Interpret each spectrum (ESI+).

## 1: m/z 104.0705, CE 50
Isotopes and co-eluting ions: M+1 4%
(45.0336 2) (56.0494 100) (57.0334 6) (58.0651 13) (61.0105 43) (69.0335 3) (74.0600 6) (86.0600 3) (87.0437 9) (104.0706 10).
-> Ion C4H10NO2+, likely [M+H]+ of C4H9NO2; structure open. Retention 682 s.
Peak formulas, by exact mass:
56.0494 = C3H6N+ loss of CH4O2
57.0334 = C3H5O+ loss of CH5NO
58.0651 = C3H8N+ loss of CH2O2
74.0600 = C3H8NO+ loss of CH2O
87.0437 = C4H7O2+ loss of NH3
104.0706 = C4H10NO2+ (precursor)
Chance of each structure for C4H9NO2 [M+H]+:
(3-aminooxetan-3-yl)methanol, NC1(CO)COC1, p=0.11
none of these, p=0.89

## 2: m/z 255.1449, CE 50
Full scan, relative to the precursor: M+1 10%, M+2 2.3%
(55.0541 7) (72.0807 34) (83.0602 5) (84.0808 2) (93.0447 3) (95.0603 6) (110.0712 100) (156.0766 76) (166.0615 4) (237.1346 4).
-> [M+H]+ of C11H18N4O3; probably valylhistidine, CC(C)C(N)C(=O)NC(Cc1cnc[nH]1)C(=O)O or a near isomer. Likely class: Carboxylic acids and derivatives. Retention 683 s.
Peak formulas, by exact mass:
55.0541 = C4H7+
72.0807 = C4H10N+ loss of C7H9N3O3
83.0602 = C4H7N2+ loss of C7H12N2O3
95.0603 = C5H7N2+ loss of C6H12N2O3
110.0712 = C5H8N3+ loss of C6H11NO3
156.0766 = C6H10N3O2+ loss of C5H9NO
Chance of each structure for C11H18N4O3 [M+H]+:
valylhistidine, CC(C)C(N)C(=O)NC(Cc1cnc[nH]1)C(=O)O, p=0.73
none of these, p=0.27

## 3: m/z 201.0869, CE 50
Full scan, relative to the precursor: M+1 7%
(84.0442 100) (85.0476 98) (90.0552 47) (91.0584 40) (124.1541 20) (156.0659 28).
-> Tentative composition C8H13N2O4+. Likely class: Carboxylic acids and derivatives. Retention 678 s.
Peak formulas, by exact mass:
84.0442 = C4H6NO+ loss of C4H7NO3
90.0552 = C3H8NO2+ loss of C5H5NO2
156.0659 = C7H10NO3+ loss of CH3NO
Chance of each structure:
r-glutamyl alanine, CC(NC(=O)C(N)CCC(=O)O)C(=O)O as [M+H-H2O]+, p=0.05
2-[[(2S)-5-oxopyrrolidine-2-carbonyl]amino]propanoic acid, CC(NC(=O)C1CCC(=O)N1)C(=O)O as [M+H]+, p=0.05
none of these, p=0.90

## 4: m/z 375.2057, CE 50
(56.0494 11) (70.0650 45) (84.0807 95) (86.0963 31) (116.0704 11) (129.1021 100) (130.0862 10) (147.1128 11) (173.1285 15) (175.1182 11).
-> Ion C16H31N4O4S+, likely [M+H]+ of C16H30N4O4S; structure open. Likely class: Carboxylic acids and derivatives. This scan alone may not settle the call. The spectrum may be mixed. Retention 684 s.
Peak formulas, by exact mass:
56.0494 = C3H6N+
70.0650 = C4H8N+
84.0807 = C5H10N+
86.0963 = C5H12N+
116.0704 = C5H10NO2+
129.1021 = C6H13N2O+
130.0862 = C6H12NO2+
147.1128 = C6H15N2O2+
173.1285 = C8H17N2O2+
175.1182 = C6H15N4O2+
Chance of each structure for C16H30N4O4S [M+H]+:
Met-Lys-Pro, CSCCC(N)C(=O)NC(CCCCN)C(=O)N1CCCC1C(=O)O, p=0.39
none of these, p=0.61

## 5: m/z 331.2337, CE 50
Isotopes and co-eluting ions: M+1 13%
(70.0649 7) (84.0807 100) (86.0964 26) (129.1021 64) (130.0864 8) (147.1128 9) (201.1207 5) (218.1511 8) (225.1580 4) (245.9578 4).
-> [M+H]+ of C15H30N4O4; a weak lead is Lys-Ala-Leu, CC(C)CC(NC(=O)C(C)NC(=O)C(N)CCCCN)C(=O)O or something close to it. Likely class: Polypeptides. Retention 677 s.
Peak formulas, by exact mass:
70.0649 = C4H8N+
84.0807 = C5H10N+
86.0964 = C5H12N+
129.1021 = C6H13N2O+
130.0864 = C6H12NO2+
147.1128 = C6H15N2O2+ loss of C9H16N2O2
Chance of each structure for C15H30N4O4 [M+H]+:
Lys-Ala-Ile, CCC(C)C(NC(=O)C(C)NC(=O)C(N)CCCCN)C(=O)O, p=0.30
Lys-Ala-Leu, CC(C)CC(NC(=O)C(C)NC(=O)C(N)CCCCN)C(=O)O, p=0.12
Lys-Ile-Ala, CCC(C)C(NC(=O)C(N)CCCCN)C(=O)NC(C)C(=O)O, p=0.05
none of these, p=0.53

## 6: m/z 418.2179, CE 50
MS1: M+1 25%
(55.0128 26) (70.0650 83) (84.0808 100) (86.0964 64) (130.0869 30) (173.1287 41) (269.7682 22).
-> Tentative formulas, best first: C18H32N3O8+, score 0.74. The first would be C18H31N3O8 as [M+H]+. Assuming C18H32N3O8+: assigned ions: 173.1287 C8H17N2O2+, 130.0869 C6H12NO2+, 86.0964 C5H12N+, 84.0808 C5H10N+, 70.0650 C4H8N+. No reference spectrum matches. Retention 678 s.

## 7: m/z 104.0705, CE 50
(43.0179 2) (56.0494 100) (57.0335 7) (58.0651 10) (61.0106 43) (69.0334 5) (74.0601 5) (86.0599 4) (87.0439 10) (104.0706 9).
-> Ion C4H10NO2+, likely [M+H]+ of C4H9NO2; structure open. Retention 677 s.
Peak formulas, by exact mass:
56.0494 = C3H6N+ loss of CH4O2
57.0335 = C3H5O+ loss of CH5NO
58.0651 = C3H8N+ loss of CH2O2
69.0334 = C4H5O+ loss of H2O + NH3
74.0601 = C3H8NO+ loss of CH2O
87.0439 = C4H7O2+ loss of NH3
104.0706 = C4H10NO2+ (precursor)
Chance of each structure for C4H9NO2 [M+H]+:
(3-aminooxetan-3-yl)methanol, NC1(CO)COC1, p=0.11
none of these, p=0.89

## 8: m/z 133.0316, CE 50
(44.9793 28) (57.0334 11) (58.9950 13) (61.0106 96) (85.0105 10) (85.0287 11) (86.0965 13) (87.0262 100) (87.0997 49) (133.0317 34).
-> Precursor loses CH2O2 to 87.0262. By mass alone: 85.0287 C4H5O2+, 57.0334 C3H5O+. Formula: undetermined. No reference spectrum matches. The spectrum may be mixed. Retention 681 s.

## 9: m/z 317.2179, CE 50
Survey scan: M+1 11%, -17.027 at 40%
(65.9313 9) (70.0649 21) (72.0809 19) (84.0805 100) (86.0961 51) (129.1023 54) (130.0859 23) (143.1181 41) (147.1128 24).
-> [M+H]+ of C14H28N4O4; a weak lead is glycylisoleucyllysine, CCC(C)C(NC(=O)CN)C(=O)NC(CCCCN)C(=O)O or something close to it. Likely class: Polypeptides. Retention 683 s.
Peak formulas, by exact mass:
70.0649 = C4H8N+
72.0809 = C4H10N+
84.0805 = C5H10N+
86.0961 = C5H12N+
129.1023 = C6H13N2O+ loss of C8H16N2O3
130.0859 = C6H12NO2+ loss of C8H17N3O2
143.1181 = C7H15N2O+ loss of C7H14N2O3
147.1128 = C6H15N2O2+ loss of C8H14N2O2
Chance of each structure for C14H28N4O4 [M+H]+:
glycylisoleucyllysine, CCC(C)C(NC(=O)CN)C(=O)NC(CCCCN)C(=O)O, p=0.09
glycylleucyllysine, CC(C)CC(NC(=O)CN)C(=O)NC(CCCCN)C(=O)O, p=0.04
none of these, p=0.87

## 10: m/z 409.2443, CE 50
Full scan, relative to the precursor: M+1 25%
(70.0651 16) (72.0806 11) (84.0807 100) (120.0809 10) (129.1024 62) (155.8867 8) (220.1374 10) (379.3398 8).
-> [M+H]+ of C20H32N4O5; a weak lead is Lys-Val-Tyr, CC(C)C(NC(=O)C(N)CCCCN)C(=O)NC(Cc1ccc(O)cc1)C(=O)O or something close to it. Retention 678 s.
Peak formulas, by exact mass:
70.0651 = C4H8N+
72.0806 = C4H10N+
84.0807 = C5H10N+
120.0809 = C8H10N+
129.1024 = C6H13N2O+
Chance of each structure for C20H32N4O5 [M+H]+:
Lys-Val-Tyr, CC(C)C(NC(=O)C(N)CCCCN)C(=O)NC(Cc1ccc(O)cc1)C(=O)O, p=0.66
none of these, p=0.34

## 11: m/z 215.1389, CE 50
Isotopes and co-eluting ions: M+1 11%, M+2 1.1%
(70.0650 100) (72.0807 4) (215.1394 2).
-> [M+H]+ of C10H18N2O3; probably H-Pro-Val-OH, CC(C)C(NC(=O)C1CCCN1)C(=O)O or a near isomer. Likely class: Carboxylic acids and derivatives. Retention 681 s.
Peak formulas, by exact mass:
70.0650 = C4H8N+ loss of C6H11NO3
215.1394 = C10H19N2O3+ (precursor)
Chance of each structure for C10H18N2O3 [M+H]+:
H-Pro-Val-OH, CC(C)C(NC(=O)C1CCCN1)C(=O)O, p=0.78
none of these, p=0.22

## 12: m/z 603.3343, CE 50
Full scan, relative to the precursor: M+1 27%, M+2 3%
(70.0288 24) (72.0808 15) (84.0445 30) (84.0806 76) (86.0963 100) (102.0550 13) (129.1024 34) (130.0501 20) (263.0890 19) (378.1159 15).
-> Ion C26H47N6O10+, likely [M+H]+ of C26H46N6O10; structure open. Retention 680 s.
Peak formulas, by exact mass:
70.0288 = C3H4NO+
72.0808 = C4H10N+
84.0445 = C4H6NO+
84.0806 = C5H10N+
86.0963 = C5H12N+
102.0550 = C4H8NO2+
129.1024 = C6H13N2O+
130.0501 = C5H8NO3+
263.0890 = C10H11N6O3+

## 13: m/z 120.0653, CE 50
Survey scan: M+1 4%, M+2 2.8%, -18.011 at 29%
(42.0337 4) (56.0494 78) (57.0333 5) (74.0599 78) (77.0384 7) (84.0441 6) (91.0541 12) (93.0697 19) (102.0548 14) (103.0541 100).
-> Composition C4H10NO3+; not identified further. Likely class: Carboxylic acids and derivatives. Possibly formed in the source. Retention 684 s.
Peak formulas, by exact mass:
56.0494 = C3H6N+ loss of CH2O2 + H2O
57.0333 = C3H5O+ loss of CH5NO2
74.0599 = C3H8NO+ loss of CH2O2
84.0441 = C4H6NO+ loss of 2 H2O
102.0548 = C4H8NO2+ loss of H2O

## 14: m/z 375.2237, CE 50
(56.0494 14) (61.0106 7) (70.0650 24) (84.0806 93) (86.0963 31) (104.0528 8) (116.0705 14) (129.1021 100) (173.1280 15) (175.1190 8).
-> Ion C16H31N4O6+, likely [M+H]+ of C16H30N4O6; structure open. This scan alone may not settle the call. The spectrum may be mixed. Retention 680 s.
Peak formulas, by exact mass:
56.0494 = C3H6N+
70.0650 = C4H8N+
84.0806 = C5H10N+
86.0963 = C5H12N+
116.0705 = C5H10NO2+
129.1021 = C6H13N2O+
173.1280 = C8H17N2O2+
175.1190 = C6H15N4O2+

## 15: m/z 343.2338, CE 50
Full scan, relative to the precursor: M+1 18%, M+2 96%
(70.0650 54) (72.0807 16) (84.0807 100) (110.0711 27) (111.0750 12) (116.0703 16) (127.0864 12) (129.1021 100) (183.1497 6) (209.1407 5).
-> [M+H]+ of C16H30N4O4; a weak lead is Lys-Val-Pro, CC(C)C(NC(=O)C(N)CCCCN)C(=O)N1CCCC1C(=O)O or something close to it. Likely class: Carboxylic acids and derivatives. Retention 681 s.
Peak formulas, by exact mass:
70.0650 = C4H8N+
72.0807 = C4H10N+
84.0807 = C5H10N+
110.0711 = C5H8N3+
116.0703 = C5H10NO2+
127.0864 = C6H11N2O+
129.1021 = C6H13N2O+
183.1497 = C10H19N2O+ loss of C6H12N2O3
Chance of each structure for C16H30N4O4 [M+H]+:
Lys-Val-Pro, CC(C)C(NC(=O)C(N)CCCCN)C(=O)N1CCCC1C(=O)O, p=0.38
Val-Lys-Pro, CC(C)C(N)C(=O)NC(CCCCN)C(=O)N1CCCC1C(=O)O, p=0.03
none of these, p=0.59

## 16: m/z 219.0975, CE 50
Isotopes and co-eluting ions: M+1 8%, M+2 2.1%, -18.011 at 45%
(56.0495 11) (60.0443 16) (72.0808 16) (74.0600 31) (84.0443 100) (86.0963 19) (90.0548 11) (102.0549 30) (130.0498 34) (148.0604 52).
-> [M+H]+ of C8H14N2O5; a weak lead is Alanine glutamate, CC(N)C(=O)NC(CCC(=O)O)C(=O)O or something close to it. Likely class: Carboxylic acids and derivatives. Retention 680 s.
Peak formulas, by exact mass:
56.0495 = C3H6N+ loss of C5H9NO5
60.0443 = C2H6NO+ loss of C6H9NO4
72.0808 = C4H10N+ loss of C4H5NO5
74.0600 = C3H8NO+ loss of C5H7NO4
84.0443 = C4H6NO+ loss of C4H9NO4
86.0963 = C5H12N+ loss of C3H3NO5
90.0548 = C3H8NO2+ loss of C5H7NO3
102.0549 = C4H8NO2+ loss of C4H7NO3
130.0498 = C5H8NO3+ loss of C3H7NO2
148.0604 = C5H10NO4+ loss of C3H5NO
Chance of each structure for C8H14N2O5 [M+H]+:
Alanine glutamate, CC(N)C(=O)NC(CCC(=O)O)C(=O)O, p=0.68
none of these, p=0.32

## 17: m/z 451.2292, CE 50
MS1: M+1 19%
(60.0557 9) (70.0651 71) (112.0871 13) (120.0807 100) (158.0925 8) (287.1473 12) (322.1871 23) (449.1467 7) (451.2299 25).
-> [M+H]+ of C20H30N6O6; a weak lead is Arg-Phe-Glu, NC(N)=NCCCC(N)C(=O)NC(Cc1ccccc1)C(=O)NC(CCC(=O)O)C(=O)O or something close to it. Likely class: Polypeptides. Retention 683 s.
Peak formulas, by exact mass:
70.0651 = C4H8N+
112.0871 = C5H10N3+
120.0807 = C8H10N+
158.0925 = C6H12N3O2+
287.1473 = C12H21N3O5+•
322.1871 = C15H24N5O3+ loss of C5H7NO3
451.2299 = C20H31N6O6+ (precursor)
Chance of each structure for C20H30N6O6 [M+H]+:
Arg-Phe-Glu, NC(N)=NCCCC(N)C(=O)NC(Cc1ccccc1)C(=O)NC(CCC(=O)O)C(=O)O, p=0.06
Phe-Arg-Glu, NC(N)=NCCCC(NC(=O)C(N)Cc1ccccc1)C(=O)NC(CCC(=O)O)C(=O)O, p=0.04
none of these, p=0.90

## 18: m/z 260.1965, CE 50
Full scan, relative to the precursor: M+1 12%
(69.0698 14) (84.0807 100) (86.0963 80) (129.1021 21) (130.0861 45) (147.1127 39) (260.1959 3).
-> [M+H]+ of C12H25N3O3; a weak lead is H-Lys-Leu-OH, CC(C)CC(NC(=O)C(N)CCCCN)C(=O)O or something close to it. Retention 683 s.
Peak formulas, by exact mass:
69.0698 = C5H9+ loss of C7H17N3O3
84.0807 = C5H10N+ loss of C7H16N2O3
86.0963 = C5H12N+ loss of C7H14N2O3
129.1021 = C6H13N2O+ loss of C6H13NO2
130.0861 = C6H12NO2+ loss of C6H14N2O
147.1127 = C6H15N2O2+ loss of C6H11NO
260.1959 = C12H26N3O3+ (precursor)
Chance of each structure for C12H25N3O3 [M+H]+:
H-Lys-Leu-OH, CC(C)CC(NC(=O)C(N)CCCCN)C(=O)O, p=0.55
Lysyl-Isoleucine, CCC(C)C(NC(=O)C(N)CCCCN)C(=O)O, p=0.04
none of these, p=0.41

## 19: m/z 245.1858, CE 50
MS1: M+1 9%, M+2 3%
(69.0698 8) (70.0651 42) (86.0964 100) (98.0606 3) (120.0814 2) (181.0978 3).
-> [M+H]+ of C12H24N2O3; a weak lead is H-Leu-Ile-OH, CCC(C)C(NC(=O)C(N)CC(C)C)C(=O)O or something close to it. Retention 679 s.
Peak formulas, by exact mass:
69.0698 = C5H9+ loss of C7H16N2O3
70.0651 = C4H8N+ loss of C8H17NO3
86.0964 = C5H12N+ loss of C7H13NO3

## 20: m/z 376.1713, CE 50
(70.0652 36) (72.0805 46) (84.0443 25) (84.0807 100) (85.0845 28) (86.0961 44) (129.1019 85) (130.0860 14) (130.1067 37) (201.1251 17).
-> Ion C15H26N3O8+, likely [M+H]+ of C15H25N3O8; structure open. The spectrum may be mixed. Retention 682 s.
Peak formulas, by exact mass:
70.0652 = C4H8N+
72.0805 = C4H10N+
84.0443 = C4H6NO+
84.0807 = C5H10N+
86.0961 = C5H12N+
129.1019 = C6H13N2O+
130.0860 = C6H12NO2+
201.1251 = C12H15N3+•

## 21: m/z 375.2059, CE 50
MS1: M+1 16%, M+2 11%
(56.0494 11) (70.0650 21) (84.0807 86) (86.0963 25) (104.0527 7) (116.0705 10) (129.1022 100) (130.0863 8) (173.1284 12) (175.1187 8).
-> Ion C16H31N4O4S+, likely [M+H]+ of C16H30N4O4S; structure open. Likely class: Carboxylic acids and derivatives. This scan alone may not settle the call. Retention 679 s.
Peak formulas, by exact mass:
56.0494 = C3H6N+
70.0650 = C4H8N+
84.0807 = C5H10N+
86.0963 = C5H12N+
104.0527 = C4H10NS+
116.0705 = C5H10NO2+
129.1022 = C6H13N2O+
130.0863 = C6H12NO2+
173.1284 = C8H17N2O2+
175.1187 = C6H15N4O2+
Chance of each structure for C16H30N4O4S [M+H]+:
Met-Lys-Pro, CSCCC(N)C(=O)NC(CCCCN)C(=O)N1CCCC1C(=O)O, p=0.39
none of these, p=0.61

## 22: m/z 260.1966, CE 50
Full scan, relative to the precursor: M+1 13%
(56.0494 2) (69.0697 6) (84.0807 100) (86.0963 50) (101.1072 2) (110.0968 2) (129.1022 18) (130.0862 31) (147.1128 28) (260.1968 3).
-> [M+H]+ of C12H25N3O3; a weak lead is H-Lys-Leu-OH, CC(C)CC(NC(=O)C(N)CCCCN)C(=O)O or something close to it. Likely class: Carboxylic acids and derivatives. Retention 679 s.
Peak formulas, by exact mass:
69.0697 = C5H9+ loss of C7H17N3O3
84.0807 = C5H10N+ loss of C7H16N2O3
86.0963 = C5H12N+ loss of C7H14N2O3
129.1022 = C6H13N2O+ loss of C6H13NO2
130.0862 = C6H12NO2+ loss of C6H14N2O
147.1128 = C6H15N2O2+ loss of C6H11NO
260.1968 = C12H26N3O3+ (precursor)
Chance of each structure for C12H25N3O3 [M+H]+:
H-Lys-Leu-OH, CC(C)CC(NC(=O)C(N)CCCCN)C(=O)O, p=0.56
Lysyl-Isoleucine, CCC(C)C(NC(=O)C(N)CCCCN)C(=O)O, p=0.04
none of these, p=0.40

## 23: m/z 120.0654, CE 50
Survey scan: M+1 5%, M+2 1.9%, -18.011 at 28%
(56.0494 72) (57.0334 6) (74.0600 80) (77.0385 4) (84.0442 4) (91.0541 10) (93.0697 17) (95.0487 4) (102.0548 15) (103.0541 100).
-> Composition C4H10NO3+; not identified further. Likely class: Carboxylic acids and derivatives. Possibly formed in the source. Retention 679 s.
Peak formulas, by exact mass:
56.0494 = C3H6N+ loss of CH2O2 + H2O
57.0334 = C3H5O+ loss of CH5NO2
74.0600 = C3H8NO+ loss of CH2O2
84.0442 = C4H6NO+ loss of 2 H2O
102.0548 = C4H8NO2+ loss of H2O

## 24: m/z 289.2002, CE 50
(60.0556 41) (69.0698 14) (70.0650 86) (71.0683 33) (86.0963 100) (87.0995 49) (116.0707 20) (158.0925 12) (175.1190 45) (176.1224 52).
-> By mass alone: 158.0925 C6H12N3O2+, 86.0963 C5H12N+, 70.0650 C4H8N+, 69.0698 C5H9+. Possible markers: 86.0963 (leucine or isoleucine immonium), 70.0650 (proline immonium). Formula: undetermined. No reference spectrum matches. The spectrum may be mixed. Retention 680 s.

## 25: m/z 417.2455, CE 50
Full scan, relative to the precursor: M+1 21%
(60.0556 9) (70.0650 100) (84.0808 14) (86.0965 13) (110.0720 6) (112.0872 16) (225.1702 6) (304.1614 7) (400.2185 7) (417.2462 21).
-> [M+H]+ of C17H32N6O6; a weak lead is Arg-Ile-Glu, CCC(C)C(NC(=O)C(N)CCCN=C(N)N)C(=O)NC(CCC(=O)O)C(=O)O or something close to it. Retention 681 s.
Peak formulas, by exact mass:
70.0650 = C4H8N+
84.0808 = C5H10N+
86.0965 = C5H12N+
110.0720 = C5H8N3+
112.0872 = C5H10N3+
225.1702 = C11H21N4O+ loss of C6H12N2O5
304.1614 = C11H22N5O5+ loss of C6H11NO
400.2185 = C17H30N5O6+ loss of NH3
417.2462 = C17H33N6O6+ (precursor)

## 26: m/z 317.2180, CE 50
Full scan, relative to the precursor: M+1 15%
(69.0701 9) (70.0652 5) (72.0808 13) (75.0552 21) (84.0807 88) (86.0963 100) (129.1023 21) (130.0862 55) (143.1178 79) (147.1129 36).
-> [M+H]+ of C14H28N4O4; a weak lead is glycylisoleucyllysine, CCC(C)C(NC(=O)CN)C(=O)NC(CCCCN)C(=O)O or something close to it. Retention 678 s.
Peak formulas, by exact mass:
69.0701 = C5H9+
70.0652 = C4H8N+
72.0808 = C4H10N+
75.0552 = C2H7N2O+
84.0807 = C5H10N+
86.0963 = C5H12N+
129.1023 = C6H13N2O+ loss of C8H16N2O3
130.0862 = C6H12NO2+ loss of C8H17N3O2
143.1178 = C7H15N2O+ loss of C7H14N2O3
147.1129 = C6H15N2O2+ loss of C8H14N2O2
Chance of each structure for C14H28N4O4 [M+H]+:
glycylisoleucyllysine, CCC(C)C(NC(=O)CN)C(=O)NC(CCCCN)C(=O)O, p=0.09
glycylleucyllysine, CC(C)CC(NC(=O)CN)C(=O)NC(CCCCN)C(=O)O, p=0.04
none of these, p=0.87

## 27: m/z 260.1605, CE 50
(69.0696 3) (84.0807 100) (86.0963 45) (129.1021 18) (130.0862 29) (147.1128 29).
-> Ion C11H22N3O4+, likely [M+H]+ of C11H21N3O4; structure open. The spectrum may be mixed. Retention 677 s.
Peak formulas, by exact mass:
84.0807 = C5H10N+ loss of C6H12N2O4
86.0963 = C5H12N+ loss of C6H10N2O4
129.1021 = C6H13N2O+ loss of C5H9NO3
130.0862 = C6H12NO2+ loss of C5H10N2O2
147.1128 = C6H15N2O2+ loss of C5H7NO2

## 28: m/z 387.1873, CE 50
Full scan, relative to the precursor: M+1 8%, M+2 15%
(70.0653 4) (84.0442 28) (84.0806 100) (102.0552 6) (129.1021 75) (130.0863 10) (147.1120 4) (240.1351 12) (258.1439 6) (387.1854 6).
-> Ion C16H27N4O7+, likely [M+H-H2O]+ of C16H28N4O8; structure open. Retention 680 s.
Peak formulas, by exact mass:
70.0653 = C4H8N+
84.0442 = C4H6NO+
84.0806 = C5H10N+
102.0552 = C4H8NO2+
129.1021 = C6H13N2O+
130.0863 = C6H12NO2+
147.1120 = C6H15N2O2+
240.1351 = C13H20O4+•
258.1439 = C11H20N3O4+ loss of C5H7NO3
387.1854 = C16H27N4O7+ (precursor)
Chance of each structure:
NCCCCC(NC(=O)C1CCC(=O)N1)C(=O)NC(CCC(=O)O)C(=O)O as [M+H]+ (in silico), p=0.07
PyroGlu-Glu-Lys, NCCCCC(NC(=O)C(CCC(=O)O)NC(=O)C1CCC(=O)N1)C(=O)O as [M+H]+, p=0.04
Glu-Lys-Glu, NCCCCC(NC(=O)C(N)CCC(=O)O)C(=O)NC(CCC(=O)O)C(=O)O as [M+H-H2O]+, p=0.03
none of these, p=0.86

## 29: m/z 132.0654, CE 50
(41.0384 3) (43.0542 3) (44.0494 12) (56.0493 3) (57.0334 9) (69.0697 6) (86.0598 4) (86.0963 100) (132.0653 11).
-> Composition C5H10NO3+; not identified further. Some main peaks are unassigned, so the spectrum may be mixed. The spectrum may be mixed. Retention 681 s.

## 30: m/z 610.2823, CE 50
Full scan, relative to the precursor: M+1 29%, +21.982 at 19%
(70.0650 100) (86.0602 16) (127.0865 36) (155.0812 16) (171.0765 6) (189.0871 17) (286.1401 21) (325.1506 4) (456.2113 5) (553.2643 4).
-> [M+H]+ of C26H39N7O10; a weak lead is NCC(=O)N1CCCC1C(=O)N1CC(O)CC1C(=O)NCC(=O)N1CCCC1C(=O)N1CC(O)CC1C(=O)NCC(=O)O or something close to it. Likely class: Carboxylic acids and derivatives. Retention 679 s.
Peak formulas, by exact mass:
70.0650 = C4H8N+
86.0602 = C4H8NO+
127.0865 = C6H11N2O+
155.0812 = C7H11N2O2+
171.0765 = C7H11N2O3+
189.0871 = C7H13N2O4+
325.1506 = C14H21N4O5+
Chance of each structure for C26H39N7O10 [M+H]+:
NCC(=O)N1CCCC1C(=O)N1CC(O)CC1C(=O)NCC(=O)N1CCCC1C(=O)N1CC(O)CC1C(=O)NCC(=O)O, p=0.56
none of these, p=0.44

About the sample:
Mass spectrometer: Thermo Orbitrap Exploris 240
Run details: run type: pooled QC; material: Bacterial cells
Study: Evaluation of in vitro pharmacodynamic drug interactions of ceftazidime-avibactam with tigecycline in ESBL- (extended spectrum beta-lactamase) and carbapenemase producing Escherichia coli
